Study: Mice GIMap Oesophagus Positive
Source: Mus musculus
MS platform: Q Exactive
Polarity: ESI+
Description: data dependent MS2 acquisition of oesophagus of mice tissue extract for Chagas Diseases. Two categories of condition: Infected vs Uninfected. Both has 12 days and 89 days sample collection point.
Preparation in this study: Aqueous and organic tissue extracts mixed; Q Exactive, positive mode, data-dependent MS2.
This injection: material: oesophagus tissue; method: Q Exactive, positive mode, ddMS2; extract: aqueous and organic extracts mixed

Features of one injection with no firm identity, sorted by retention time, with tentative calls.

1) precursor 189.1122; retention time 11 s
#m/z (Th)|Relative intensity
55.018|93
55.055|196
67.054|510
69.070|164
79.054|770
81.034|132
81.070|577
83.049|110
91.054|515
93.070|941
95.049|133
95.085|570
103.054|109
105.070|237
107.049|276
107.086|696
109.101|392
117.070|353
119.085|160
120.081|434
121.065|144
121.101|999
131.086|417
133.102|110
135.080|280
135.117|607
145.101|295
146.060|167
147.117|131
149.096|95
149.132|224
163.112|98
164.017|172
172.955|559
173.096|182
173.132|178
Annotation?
Precursor loses 3 H2O to 135.080. Fragments with one fitting formula: 135.117 C10H15+, 120.081 C8H10N+, 109.101 C8H13+, 95.085 C7H11+, 83.049 C5H7O+, 81.070 C6H9+, 69.070 C5H9+, 67.054 C5H7+, 55.055 C4H7+, 55.018 C3H3O+. Possible markers: 120.081 (phenylalanine immonium). Tentative formulas, best first: C9H17O4+, score 0.43. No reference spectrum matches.

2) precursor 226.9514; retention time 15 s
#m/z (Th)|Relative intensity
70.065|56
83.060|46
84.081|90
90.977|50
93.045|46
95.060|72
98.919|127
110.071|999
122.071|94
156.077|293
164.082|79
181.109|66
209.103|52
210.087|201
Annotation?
No confident formula. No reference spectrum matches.

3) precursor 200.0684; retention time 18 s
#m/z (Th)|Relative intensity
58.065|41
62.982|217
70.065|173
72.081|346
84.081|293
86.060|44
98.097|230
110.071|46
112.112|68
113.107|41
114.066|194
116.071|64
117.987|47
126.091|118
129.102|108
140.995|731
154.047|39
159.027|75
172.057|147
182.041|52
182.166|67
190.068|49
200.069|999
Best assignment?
Ion formula probably C7H15KNO3+. This ion alone may not settle the call. Confidence 0.79.
Peaks: 58.065 = C3H8N+ | 70.065 = C4H8N+ | 72.081 = C4H10N+ | 84.081 = C5H10N+ | 86.060 = C4H8NO+ | 98.097 = C6H12N+ | 126.091 = C7H12NO+ (loss of H3KO2) | 140.995 = C4H6KO3+ (loss of C3H9N) | 200.069 = precursor

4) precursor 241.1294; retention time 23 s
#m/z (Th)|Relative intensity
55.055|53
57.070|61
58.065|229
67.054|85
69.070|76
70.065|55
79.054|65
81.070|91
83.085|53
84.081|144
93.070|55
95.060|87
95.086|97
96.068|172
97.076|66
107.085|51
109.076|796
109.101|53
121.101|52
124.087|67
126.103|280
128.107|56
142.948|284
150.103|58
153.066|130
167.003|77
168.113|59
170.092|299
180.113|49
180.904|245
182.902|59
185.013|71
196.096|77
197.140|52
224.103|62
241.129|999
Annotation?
Likely Anserine, Cn1cncc1CC(NC(=O)CCN)C(=O)O (C10H16N4O3, [M+H]+). Class: Peptidomimetics. Confidence 0.84.
Chance of each structure for C10H16N4O3 [M+H]+: 84% Anserine, Cn1cncc1CC(NC(=O)CCN)C(=O)O | 16% none of these
Peaks: 55.055 = C4H7+ | 57.070 = C4H9+ | 58.065 = C3H8N+ | 67.054 = C5H7+ | 69.070 = C5H9+ | 70.065 = C4H8N+ | 79.054 = C6H7+ | 81.070 = C6H9+ | 83.085 = C6H11+ | 84.081 = C5H10N+ | 93.070 = C7H9+ | 95.060 = C5H7N2+ (piece *Cc1cncn1C) | 95.086 = C7H11+ | 97.076 = C5H9N2+ (piece *Cc1cncn1C) | 107.085 = C8H11+ | 109.076 = C6H9N2+ | 109.101 = C8H13+ | 124.087 = C6H10N3+ | 126.103 = C6H12N3+ | 150.103 = C8H12N3+ (loss of C2H5NO3) | 153.066 = C7H9N2O2+ (piece *C(Cc1cncn1C)C(=O)O) | 168.113 = C8H14N3O+ (loss of C2H3NO2) | 170.092 = C7H12N3O2+ (piece *NC(Cc1cncn1C)C(=O)O) | 180.113 = C9H14N3O+ (loss of CH3NO2) | 197.140 = C9H17N4O+ (loss of CO2) | 224.103 = C10H14N3O3+ (loss of NH3) | 241.129 = precursor

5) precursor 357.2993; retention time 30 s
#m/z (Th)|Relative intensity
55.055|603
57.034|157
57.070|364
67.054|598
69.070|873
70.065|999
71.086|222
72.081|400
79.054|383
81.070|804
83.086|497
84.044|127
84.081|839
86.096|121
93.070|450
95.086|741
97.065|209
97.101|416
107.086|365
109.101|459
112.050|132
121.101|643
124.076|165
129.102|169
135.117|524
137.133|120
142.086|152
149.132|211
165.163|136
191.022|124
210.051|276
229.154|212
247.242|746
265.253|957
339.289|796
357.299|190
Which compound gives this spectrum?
Precursor loses H2O to 339.289. Fragments with one fitting formula: 165.163 C12H21+, 149.132 C11H17+, 142.086 C7H12NO2+, 137.133 C10H17+, 135.117 C10H15+, 129.102 C6H13N2O+, 124.076 C7H10NO+, 112.050 C4H6N3O+, 109.101 C8H13+, 107.086 C8H11+, 97.101 C7H13+, 97.065 C6H9O+, 95.086 C7H11+, 93.070 C7H9+, 86.096 C5H12N+, 84.081 C5H10N+, 84.044 C4H6NO+, 83.086 C6H11+, 81.070 C6H9+, 79.054 C6H7+, 72.081 C4H10N+, 71.086 C5H11+, 70.065 C4H8N+, 69.070 C5H9+, 67.054 C5H7+, 57.070 C4H9+, 57.034 C3H5O+, 55.055 C4H7+. Possible markers: 84.081 (lysine or pipecolate immonium), 70.065 (proline immonium). No confident formula. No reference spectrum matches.

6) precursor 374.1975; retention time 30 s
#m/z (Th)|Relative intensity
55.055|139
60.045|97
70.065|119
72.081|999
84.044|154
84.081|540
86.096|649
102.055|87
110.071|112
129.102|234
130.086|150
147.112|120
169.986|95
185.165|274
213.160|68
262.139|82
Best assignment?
Fragments with one fitting formula: 130.086 C6H12NO2+, 129.102 C6H13N2O+, 110.071 C5H8N3+, 102.055 C4H8NO2+, 86.096 C5H12N+, 84.081 C5H10N+, 84.044 C4H6NO+, 72.081 C4H10N+, 70.065 C4H8N+, 60.045 C2H6NO+, 55.055 C4H7+. Possible markers: 86.096 (leucine or isoleucine immonium), 84.081 (lysine or pipecolate immonium), 84.044 (glutamate or glutamine fragment). No confident formula. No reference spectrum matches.

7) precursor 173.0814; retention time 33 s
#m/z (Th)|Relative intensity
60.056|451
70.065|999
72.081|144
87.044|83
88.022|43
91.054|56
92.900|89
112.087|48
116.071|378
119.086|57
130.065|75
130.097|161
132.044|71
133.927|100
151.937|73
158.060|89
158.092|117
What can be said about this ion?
Fragments with one fitting formula: 130.065 C9H8N+, 119.086 C9H11+, 87.044 C4H7O2+, 70.065 C4H8N+. Possible markers: 70.065 (proline immonium). No confident formula. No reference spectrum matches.

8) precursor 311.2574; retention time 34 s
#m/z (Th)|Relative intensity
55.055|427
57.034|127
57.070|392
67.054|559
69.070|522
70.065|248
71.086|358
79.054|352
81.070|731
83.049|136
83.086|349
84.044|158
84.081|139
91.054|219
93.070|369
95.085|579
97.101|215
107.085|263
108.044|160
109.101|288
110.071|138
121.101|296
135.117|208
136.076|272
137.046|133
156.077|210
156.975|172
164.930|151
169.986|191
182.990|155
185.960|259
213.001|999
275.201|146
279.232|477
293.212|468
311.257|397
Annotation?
Precursor loses CH4O to 279.232. Fragments with one fitting formula: 135.117 C10H15+, 110.071 C5H8N3+, 109.101 C8H13+, 108.044 C6H6NO+, 107.085 C8H11+, 97.101 C7H13+, 95.085 C7H11+, 93.070 C7H9+, 91.054 C7H7+, 84.081 C5H10N+, 84.044 C4H6NO+, 83.086 C6H11+, 83.049 C5H7O+, 81.070 C6H9+, 79.054 C6H7+, 71.086 C5H11+, 70.065 C4H8N+, 69.070 C5H9+, 67.054 C5H7+, 57.070 C4H9+, 57.034 C3H5O+, 55.055 C4H7+. Possible markers: 91.054 (benzyl or tropylium), 84.044 (glutamate or glutamine fragment), 70.065 (proline immonium). No confident formula. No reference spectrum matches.

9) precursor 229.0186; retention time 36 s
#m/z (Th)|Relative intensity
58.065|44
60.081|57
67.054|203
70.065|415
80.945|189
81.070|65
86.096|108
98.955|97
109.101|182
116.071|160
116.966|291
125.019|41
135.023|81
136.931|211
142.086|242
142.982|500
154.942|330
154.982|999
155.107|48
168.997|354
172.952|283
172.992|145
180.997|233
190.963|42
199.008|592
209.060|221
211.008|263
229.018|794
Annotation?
Precursor loses H2O to 211.008, CH2O to 199.008, C2H4O2 to 168.997. Fragments with one fitting formula: 67.054 C5H7+. No confident formula. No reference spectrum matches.

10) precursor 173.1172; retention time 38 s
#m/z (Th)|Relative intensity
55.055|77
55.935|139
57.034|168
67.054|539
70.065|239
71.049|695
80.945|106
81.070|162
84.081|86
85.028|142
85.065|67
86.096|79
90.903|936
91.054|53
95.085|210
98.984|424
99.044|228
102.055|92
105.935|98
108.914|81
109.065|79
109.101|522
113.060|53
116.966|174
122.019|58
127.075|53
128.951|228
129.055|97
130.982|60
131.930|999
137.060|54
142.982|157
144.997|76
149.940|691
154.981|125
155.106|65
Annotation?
Precursor loses CH2O2 + H2O to 109.101. Fragments with one fitting formula: 155.106 C9H15O2+, 129.055 C6H9O3+, 127.075 C7H11O2+, 113.060 C6H9O2+, 109.101 C8H13+, 102.055 C4H8NO2+, 99.044 C5H7O2+, 95.085 C7H11+, 85.065 C5H9O+, 85.028 C4H5O2+, 81.070 C6H9+, 71.049 C4H7O+, 67.054 C5H7+, 57.034 C3H5O+, 55.055 C4H7+. No confident formula. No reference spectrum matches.

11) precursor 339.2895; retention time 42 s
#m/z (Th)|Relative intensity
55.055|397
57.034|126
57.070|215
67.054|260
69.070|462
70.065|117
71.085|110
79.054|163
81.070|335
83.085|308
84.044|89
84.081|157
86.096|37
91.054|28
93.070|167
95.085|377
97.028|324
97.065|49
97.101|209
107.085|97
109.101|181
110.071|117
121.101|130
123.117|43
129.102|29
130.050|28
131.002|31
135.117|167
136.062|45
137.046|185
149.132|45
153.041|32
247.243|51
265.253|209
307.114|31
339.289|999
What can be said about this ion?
Fragments with one fitting formula: 149.132 C11H17+, 137.046 C5H5N4O+, 136.062 C5H6N5+, 135.117 C10H15+, 130.050 C5H8NO3+, 129.102 C6H13N2O+, 123.117 C9H15+, 110.071 C5H8N3+, 109.101 C8H13+, 107.085 C8H11+, 97.101 C7H13+, 97.065 C6H9O+, 97.028 C5H5O2+, 95.085 C7H11+, 93.070 C7H9+, 91.054 C7H7+, 86.096 C5H12N+, 84.081 C5H10N+, 84.044 C4H6NO+, 83.085 C6H11+, 81.070 C6H9+, 79.054 C6H7+, 71.085 C5H11+, 70.065 C4H8N+, 69.070 C5H9+, 67.054 C5H7+, 57.070 C4H9+, 57.034 C3H5O+, 55.055 C4H7+. Possible markers: 110.071 (histidine immonium), 84.081 (lysine or pipecolate immonium), 84.044 (glutamate or glutamine fragment). No confident formula. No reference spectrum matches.

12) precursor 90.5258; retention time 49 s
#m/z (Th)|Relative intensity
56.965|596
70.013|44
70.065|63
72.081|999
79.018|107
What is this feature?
No confident formula. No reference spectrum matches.

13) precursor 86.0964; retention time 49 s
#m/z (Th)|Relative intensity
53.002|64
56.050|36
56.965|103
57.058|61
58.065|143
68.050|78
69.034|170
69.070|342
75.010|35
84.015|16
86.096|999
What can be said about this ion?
Likely formula C5H11N ([M+H]+, ion C5H12N+). Confidence 0.80.
Chance of each structure for C5H11N [M+H]+: 9% pentan-2-imine, CCCC(C)=N | 6% Piperidine, C1CCNCC1 | 3% 2-methylbutan-1-imine, CCC(C)C=N | 82% none of these
Peaks: 56.050 = C3H6N+ (loss of C2H6) | 58.065 = C3H8N+ (loss of C2H4) | 69.070 = C5H9+ (loss of NH3) | 86.096 = precursor

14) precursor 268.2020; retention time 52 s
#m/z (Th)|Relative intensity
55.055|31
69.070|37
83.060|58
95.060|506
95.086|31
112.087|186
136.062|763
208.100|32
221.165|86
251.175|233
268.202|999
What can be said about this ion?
Ion formula probably C14H26N3O2+. This scan alone may not settle the call. Confidence 0.80.
Peaks: 55.055 = C4H7+ | 69.070 = C5H9+ | 83.060 = C4H7N2+ | 95.060 = C5H7N2+ | 95.086 = C7H11+ | 112.087 = C5H10N3+ | 221.165 = C13H21N2O+ (loss of CH5NO) | 251.175 = C14H23N2O2+ (loss of NH3) | 268.202 = precursor

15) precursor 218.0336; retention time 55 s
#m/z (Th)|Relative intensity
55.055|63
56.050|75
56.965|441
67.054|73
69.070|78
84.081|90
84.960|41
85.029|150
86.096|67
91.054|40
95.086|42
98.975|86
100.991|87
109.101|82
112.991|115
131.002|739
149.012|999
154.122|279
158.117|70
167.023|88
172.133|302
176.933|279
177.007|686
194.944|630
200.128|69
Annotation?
Fragments with one fitting formula: 85.029 C4H5O2+, 69.070 C5H9+, 67.054 C5H7+, 56.050 C3H6N+, 55.055 C4H7+. No confident formula. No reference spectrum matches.

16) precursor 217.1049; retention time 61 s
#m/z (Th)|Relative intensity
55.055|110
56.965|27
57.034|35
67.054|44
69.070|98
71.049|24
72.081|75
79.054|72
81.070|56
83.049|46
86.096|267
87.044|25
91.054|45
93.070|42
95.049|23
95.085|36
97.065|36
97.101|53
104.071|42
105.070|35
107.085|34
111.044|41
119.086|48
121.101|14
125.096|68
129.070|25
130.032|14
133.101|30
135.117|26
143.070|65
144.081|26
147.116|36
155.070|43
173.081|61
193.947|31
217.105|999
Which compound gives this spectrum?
Fragments with one fitting formula: 173.081 C8H13O4+, 143.070 C7H11O3+, 133.101 C10H13+, 129.070 C10H9+, 119.086 C9H11+, 107.085 C8H11+, 105.070 C8H9+, 95.049 C6H7O+, 93.070 C7H9+, 91.054 C7H7+, 86.096 C5H12N+, 81.070 C6H9+, 79.054 C6H7+, 72.081 C4H10N+, 67.054 C5H7+, 55.055 C4H7+. Possible markers: 91.054 (benzyl or tropylium), 86.096 (leucine or isoleucine immonium). No confident formula. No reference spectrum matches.
